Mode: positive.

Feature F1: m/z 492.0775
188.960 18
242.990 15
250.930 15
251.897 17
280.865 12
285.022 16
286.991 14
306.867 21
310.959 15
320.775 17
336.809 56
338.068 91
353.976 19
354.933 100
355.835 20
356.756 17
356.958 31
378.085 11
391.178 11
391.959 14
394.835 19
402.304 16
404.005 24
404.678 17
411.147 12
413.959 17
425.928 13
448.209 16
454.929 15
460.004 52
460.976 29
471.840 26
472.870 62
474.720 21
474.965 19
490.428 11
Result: Reads as inorganic or metal-containing ion. Estimated probability 0.65. Eluted at 5.0 min.

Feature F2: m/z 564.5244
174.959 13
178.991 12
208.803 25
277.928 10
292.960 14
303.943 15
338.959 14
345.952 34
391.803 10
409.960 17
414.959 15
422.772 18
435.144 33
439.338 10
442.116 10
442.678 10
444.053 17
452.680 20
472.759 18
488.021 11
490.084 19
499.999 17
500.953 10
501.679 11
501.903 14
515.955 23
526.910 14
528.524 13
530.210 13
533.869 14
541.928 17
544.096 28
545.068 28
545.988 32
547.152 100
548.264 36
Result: Reads as inorganic or metal-containing ion. Estimated probability 0.65. Eluted at 4.0 min.

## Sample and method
Source: Fungi
Instrument: amaZon X
Preparation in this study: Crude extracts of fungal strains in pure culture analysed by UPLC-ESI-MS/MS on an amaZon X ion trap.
Setting: root endosphere isolate
Material: crude extract of pure fungal culture
Method: UPLC-ESI-MS/MS, amaZon X
Data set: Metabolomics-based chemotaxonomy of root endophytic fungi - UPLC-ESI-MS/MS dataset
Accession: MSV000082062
